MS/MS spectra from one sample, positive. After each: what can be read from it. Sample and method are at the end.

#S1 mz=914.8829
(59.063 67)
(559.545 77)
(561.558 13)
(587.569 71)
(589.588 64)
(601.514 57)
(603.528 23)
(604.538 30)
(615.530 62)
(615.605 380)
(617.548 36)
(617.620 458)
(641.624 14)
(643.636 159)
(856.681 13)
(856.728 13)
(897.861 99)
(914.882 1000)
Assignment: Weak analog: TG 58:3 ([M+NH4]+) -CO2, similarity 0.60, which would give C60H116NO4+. Precursor loses NH3 to 897.861. tR 11.8 min.

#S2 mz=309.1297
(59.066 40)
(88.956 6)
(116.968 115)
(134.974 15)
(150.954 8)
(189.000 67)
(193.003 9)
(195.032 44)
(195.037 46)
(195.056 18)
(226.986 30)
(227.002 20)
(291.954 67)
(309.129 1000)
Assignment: Ion formula C14H22NaO6+; adduct and structure open. This ion alone may not settle the call. tR 11.4 min.

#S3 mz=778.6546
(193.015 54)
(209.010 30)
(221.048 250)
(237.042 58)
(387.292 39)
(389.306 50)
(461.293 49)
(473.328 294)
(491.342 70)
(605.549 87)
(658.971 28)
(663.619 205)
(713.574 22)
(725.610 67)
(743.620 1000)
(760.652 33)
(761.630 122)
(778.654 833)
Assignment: Precursor loses NH3 to 761.630, H2O + NH3 to 743.620. tR 14.4 min.

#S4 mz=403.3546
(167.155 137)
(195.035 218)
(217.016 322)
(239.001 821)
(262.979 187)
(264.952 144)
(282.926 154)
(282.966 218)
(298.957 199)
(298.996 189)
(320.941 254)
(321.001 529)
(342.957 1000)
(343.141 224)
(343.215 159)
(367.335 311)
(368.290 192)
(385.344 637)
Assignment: Precursor loses 2 H2O to 367.335. Low-mass fragments fit 167.155 C10H19N2+. tR 16.5 min.

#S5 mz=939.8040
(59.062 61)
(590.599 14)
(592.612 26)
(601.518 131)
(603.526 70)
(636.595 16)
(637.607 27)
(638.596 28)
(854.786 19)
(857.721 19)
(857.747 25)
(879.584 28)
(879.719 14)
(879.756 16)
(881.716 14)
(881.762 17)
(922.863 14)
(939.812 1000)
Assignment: Ion formula probably C59H107N2O6+. This ion alone may not settle the call. Estimated probability 0.66. tR 11.6 min.
Fragment ions: m/z 603.526 C38H69NO4+•; m/z 636.595 C40H78NO4+; m/z 637.607 C43H77N2O+; m/z 854.786 C55H102N2O4+•; m/z 857.721 C57H95NO4+•; m/z 857.747 C57H97N2O3+ (C2H10O3 lost); m/z 879.756 C56H99N2O5+ (C3H8O lost); m/z 881.762 C57H101O6+ (C2H6N2 lost); m/z 939.812 precursor

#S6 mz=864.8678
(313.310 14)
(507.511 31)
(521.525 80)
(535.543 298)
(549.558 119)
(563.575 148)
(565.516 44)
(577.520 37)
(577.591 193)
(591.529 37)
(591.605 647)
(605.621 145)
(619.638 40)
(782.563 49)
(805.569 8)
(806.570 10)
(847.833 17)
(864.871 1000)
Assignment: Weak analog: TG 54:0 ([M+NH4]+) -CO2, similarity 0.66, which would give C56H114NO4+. tR 12.0 min.

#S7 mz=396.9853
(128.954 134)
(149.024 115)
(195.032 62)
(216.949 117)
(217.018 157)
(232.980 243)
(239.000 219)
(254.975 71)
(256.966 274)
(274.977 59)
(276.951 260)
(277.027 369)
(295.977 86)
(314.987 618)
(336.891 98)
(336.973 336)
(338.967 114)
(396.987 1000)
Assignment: Reads as inorganic or metal-containing ion. Estimated probability 0.80. tR 15.6 min.

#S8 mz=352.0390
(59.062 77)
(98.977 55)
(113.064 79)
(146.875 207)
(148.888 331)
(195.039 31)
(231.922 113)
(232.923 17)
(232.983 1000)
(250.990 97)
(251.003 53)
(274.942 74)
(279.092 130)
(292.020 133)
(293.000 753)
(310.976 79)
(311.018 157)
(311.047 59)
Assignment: Precursor loses C2H4O2 to 292.020. Low-mass fragments fit 59.062 C2H7N2+. tR 18.4 min.

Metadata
Source: Mus musculus
Study design: Male mice of three strains (BKS, BL6, BTBR) with wild-type or db/+ or ob/+ genotypes were fed a control diet or a 54% lard high-fat diet for about 32 weeks. Lipidomics of sciatic nerve was used to find lipid changes linked to diet-induced peripheral neuropathy.
Method: QTOF positive mode
Genotype: db/+ heterozygote
Time: 36 weeks of age
Strain: BL6 (C57BL/6J)
Treatment: high-fat diet (54% kcal lard)
Material: sciatic nerve
Study: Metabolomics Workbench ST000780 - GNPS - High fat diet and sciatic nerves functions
Keywords: Metabolomics Workbench, ST000780, MS analysis
Repository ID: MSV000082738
